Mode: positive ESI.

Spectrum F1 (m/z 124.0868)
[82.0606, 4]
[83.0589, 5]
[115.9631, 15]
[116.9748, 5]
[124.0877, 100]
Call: Best ion formula, uncertain: C6H10N3+. It comes off at 494 s.

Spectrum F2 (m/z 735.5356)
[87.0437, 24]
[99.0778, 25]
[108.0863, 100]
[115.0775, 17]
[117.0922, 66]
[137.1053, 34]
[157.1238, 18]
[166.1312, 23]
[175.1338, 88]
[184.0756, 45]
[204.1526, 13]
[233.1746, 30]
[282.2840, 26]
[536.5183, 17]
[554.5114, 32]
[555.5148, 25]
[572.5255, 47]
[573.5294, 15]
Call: Low-mass fragments fit 87.0437 C4H7O2+. No confident formula. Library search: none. It comes off at 495 s.

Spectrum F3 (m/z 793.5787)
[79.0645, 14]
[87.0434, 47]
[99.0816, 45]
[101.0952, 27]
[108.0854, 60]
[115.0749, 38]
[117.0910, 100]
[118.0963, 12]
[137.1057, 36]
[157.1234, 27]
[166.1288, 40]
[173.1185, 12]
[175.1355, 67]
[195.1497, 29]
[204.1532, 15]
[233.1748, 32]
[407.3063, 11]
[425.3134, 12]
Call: Low-mass fragments fit 117.0910 C6H13O2+, 115.0749 C6H11O2+. No confident formula. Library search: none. It comes off at 521 s.

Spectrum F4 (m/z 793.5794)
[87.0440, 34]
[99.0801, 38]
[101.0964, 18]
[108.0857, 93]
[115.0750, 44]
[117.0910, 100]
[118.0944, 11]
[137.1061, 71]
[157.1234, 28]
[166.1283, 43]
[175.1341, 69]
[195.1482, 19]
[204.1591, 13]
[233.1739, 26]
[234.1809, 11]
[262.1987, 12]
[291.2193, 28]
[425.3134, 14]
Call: Low-mass fragments fit 117.0910 C6H13O2+, 115.0750 C6H11O2+, 101.0964 C6H13O+, 99.0801 C6H11O+, 87.0440 C4H7O2+. No confident formula. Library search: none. It comes off at 522 s.

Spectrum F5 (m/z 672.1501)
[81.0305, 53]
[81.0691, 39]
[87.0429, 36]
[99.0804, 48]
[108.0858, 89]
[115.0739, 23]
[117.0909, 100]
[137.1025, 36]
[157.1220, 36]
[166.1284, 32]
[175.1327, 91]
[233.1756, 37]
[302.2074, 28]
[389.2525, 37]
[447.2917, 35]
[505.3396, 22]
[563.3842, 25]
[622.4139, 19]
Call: Low-mass fragments fit 157.1220 C9H17O2+, 117.0909 C6H13O2+, 99.0804 C6H11O+. No confident formula. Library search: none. It comes off at 518 s.

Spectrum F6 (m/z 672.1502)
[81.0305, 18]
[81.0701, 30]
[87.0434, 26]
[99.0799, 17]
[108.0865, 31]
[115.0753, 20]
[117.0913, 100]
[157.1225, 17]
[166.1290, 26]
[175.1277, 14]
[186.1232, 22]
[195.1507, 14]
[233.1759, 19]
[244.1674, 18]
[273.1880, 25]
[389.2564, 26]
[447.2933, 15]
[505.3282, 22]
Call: Low-mass fragments fit 157.1225 C9H17O2+, 117.0913 C6H13O2+, 115.0753 C6H11O2+, 99.0799 C6H11O+, 81.0701 C6H9+. No confident formula. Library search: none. It comes off at 518 s.

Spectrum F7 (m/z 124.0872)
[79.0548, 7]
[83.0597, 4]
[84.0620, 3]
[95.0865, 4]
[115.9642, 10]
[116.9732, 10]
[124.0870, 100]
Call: Composition C6H10N3+; not identified further. A better scan would help confirm this. It comes off at 493 s.

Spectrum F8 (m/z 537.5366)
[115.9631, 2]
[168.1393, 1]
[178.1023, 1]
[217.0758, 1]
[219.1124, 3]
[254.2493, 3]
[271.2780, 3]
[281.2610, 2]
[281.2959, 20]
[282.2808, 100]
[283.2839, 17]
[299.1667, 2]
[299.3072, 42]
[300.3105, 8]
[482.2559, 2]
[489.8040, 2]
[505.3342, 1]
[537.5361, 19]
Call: Best ion formula, uncertain: C34H69N2O2+. A better scan would help confirm this. It comes off at 514 s.

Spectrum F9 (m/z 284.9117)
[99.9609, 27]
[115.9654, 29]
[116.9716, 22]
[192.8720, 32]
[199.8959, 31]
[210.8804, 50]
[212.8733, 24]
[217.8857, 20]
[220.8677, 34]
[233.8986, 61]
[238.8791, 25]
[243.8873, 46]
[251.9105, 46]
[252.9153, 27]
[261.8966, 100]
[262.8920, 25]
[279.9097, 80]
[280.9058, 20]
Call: Reads as inorganic or metal-containing ion. (p = 0.65). It comes off at 528 s.

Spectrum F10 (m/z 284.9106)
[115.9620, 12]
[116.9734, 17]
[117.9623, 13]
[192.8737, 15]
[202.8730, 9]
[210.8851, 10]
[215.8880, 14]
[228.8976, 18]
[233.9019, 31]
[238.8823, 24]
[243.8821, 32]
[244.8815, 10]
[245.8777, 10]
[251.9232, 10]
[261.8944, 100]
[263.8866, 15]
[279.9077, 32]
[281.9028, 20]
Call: Reads as inorganic or metal-containing ion. (p = 0.65). It comes off at 530 s.

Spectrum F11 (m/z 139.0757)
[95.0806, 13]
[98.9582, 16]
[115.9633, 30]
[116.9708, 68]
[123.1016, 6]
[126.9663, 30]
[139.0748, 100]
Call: Best ion formula, uncertain: C8H11O2+. A better scan would help confirm this. Some main peaks are unassigned, so the spectrum may be mixed. It comes off at 512 s.

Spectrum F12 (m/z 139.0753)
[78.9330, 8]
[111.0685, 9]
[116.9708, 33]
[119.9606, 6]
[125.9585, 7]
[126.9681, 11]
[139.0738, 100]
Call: Reads as inorganic or metal-containing ion. (p = 0.80). It comes off at 514 s.

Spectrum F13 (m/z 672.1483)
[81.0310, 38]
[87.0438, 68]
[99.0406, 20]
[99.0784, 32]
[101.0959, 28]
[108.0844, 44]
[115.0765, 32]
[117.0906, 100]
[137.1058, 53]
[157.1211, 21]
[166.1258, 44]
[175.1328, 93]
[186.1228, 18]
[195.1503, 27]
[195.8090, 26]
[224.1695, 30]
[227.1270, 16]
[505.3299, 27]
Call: Low-mass fragments fit 117.0906 C6H13O2+, 101.0959 C6H13O+, 87.0438 C4H7O2+. No confident formula. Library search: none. It comes off at 514 s.

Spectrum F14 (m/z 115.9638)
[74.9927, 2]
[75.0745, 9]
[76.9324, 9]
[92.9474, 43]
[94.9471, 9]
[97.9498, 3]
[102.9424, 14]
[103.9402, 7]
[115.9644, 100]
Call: Reads as inorganic or metal-containing ion. (p = 0.80). It comes off at 510 s.

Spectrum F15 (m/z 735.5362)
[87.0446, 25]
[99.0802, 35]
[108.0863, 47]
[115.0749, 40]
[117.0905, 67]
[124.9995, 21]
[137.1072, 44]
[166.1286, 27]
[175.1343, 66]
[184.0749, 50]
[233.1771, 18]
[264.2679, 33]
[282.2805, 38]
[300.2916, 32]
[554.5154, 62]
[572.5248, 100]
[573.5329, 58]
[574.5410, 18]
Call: Low-mass fragments fit 137.1072 C8H13N2+, 117.0905 C6H13O2+, 115.0749 C6H11O2+, 99.0802 C6H11O+. No confident formula. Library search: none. It comes off at 496 s.

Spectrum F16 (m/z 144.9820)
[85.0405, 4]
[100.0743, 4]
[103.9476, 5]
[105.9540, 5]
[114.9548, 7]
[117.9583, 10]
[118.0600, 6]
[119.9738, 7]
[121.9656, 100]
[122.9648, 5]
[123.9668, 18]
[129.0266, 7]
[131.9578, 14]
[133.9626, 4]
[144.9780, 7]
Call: Reads as inorganic or metal-containing ion. (p = 0.80). It comes off at 505 s.

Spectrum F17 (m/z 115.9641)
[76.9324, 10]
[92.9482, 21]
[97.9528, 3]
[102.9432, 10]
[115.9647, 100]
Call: Reads as inorganic or metal-containing ion. (p = 0.80). It comes off at 507 s.

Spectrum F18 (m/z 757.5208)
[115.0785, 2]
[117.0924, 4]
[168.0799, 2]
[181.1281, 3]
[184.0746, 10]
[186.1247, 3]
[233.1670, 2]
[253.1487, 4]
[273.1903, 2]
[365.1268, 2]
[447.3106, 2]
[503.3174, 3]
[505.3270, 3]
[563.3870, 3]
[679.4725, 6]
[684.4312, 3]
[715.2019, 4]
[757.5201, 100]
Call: Losses from the precursor: C6H6 to 679.4725. No confident formula. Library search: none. It comes off at 500 s.

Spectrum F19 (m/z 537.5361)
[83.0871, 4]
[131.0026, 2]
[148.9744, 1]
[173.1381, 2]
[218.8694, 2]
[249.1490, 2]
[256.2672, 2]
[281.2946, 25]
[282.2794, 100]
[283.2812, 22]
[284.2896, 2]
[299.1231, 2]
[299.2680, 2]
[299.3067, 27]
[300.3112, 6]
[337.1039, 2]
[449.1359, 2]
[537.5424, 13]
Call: Ion C34H69N2O2+, likely [M+H]+ of C34H68N2O2; structure open. A better scan would help confirm this. (p = 0.74). It comes off at 513 s.
Chance of each structure for C34H68N2O2 [M+H]+: N-[2-(hexadecanoylamino)ethyl]hexadecanamide, CCCCCCCCCCCCCCCC(=O)NCCNC(=O)CCCCCCCCCCCCCCC, p=0.18; 2-hexyl-N-[2-(2-hexyldecanoylamino)ethyl]decanamide, CCCCCCCCC(CCCCCC)C(=O)NCCNC(=O)C(CCCCCC)CCCCCCCC, p=0.04; not listed, p=0.78
Peak formulas, by exact mass: 282.2794 = C18H36NO+; 281.2946 = C18H37N2+

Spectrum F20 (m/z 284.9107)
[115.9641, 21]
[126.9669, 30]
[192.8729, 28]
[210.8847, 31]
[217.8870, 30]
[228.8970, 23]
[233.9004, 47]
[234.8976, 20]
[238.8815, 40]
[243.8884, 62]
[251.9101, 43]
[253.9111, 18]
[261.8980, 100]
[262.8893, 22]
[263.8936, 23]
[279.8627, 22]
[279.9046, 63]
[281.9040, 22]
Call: Reads as inorganic or metal-containing ion. (p = 0.65). It comes off at 529 s.

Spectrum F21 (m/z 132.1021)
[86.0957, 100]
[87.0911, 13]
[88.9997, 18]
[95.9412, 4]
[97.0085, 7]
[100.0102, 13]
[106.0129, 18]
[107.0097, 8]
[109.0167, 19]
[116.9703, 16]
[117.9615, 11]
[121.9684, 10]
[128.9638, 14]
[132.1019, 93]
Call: Ion C6H14NO2+, likely [M+H]+ of C6H13NO2; structure open. It comes off at 498 s.

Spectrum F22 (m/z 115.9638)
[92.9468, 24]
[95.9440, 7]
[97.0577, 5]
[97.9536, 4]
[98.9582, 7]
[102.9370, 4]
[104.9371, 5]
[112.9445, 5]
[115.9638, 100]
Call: Reads as inorganic or metal-containing ion. (p = 0.65). It comes off at 508 s.

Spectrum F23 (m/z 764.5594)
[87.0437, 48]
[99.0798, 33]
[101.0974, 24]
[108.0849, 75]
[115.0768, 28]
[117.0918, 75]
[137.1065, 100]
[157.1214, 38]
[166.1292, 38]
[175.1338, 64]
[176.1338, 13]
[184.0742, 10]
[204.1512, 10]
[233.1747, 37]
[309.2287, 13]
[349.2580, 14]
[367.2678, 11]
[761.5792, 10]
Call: Best ion formula, uncertain: C44H79NO7P+. A better scan would help confirm this. It comes off at 509 s.

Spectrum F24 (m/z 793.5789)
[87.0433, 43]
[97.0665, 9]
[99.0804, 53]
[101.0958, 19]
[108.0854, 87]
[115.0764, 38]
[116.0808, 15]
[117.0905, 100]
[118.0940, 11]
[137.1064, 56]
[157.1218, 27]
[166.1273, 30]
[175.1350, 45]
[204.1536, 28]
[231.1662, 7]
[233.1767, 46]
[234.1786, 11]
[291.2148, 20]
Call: Low-mass fragments fit 157.1218 C9H17O2+, 117.0905 C6H13O2+, 101.0958 C6H13O+, 99.0804 C6H11O+. No confident formula. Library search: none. It comes off at 522 s.

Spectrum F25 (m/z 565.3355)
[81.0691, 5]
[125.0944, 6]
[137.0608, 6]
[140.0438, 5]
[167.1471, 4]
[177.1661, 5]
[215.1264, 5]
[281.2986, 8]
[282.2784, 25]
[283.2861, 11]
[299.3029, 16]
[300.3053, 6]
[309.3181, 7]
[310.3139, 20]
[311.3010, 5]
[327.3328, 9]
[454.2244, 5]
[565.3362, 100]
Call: No confident formula. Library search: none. It comes off at 517 s.

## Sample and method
Organism or sample type: Homo sapiens
Acquired on: maXis
Extract: ethanol extraction
Material: stool
Recent antibiotic use: <6 months
Data set: CMI - UVA Fecal Metabolomics 10.11.2018
Repository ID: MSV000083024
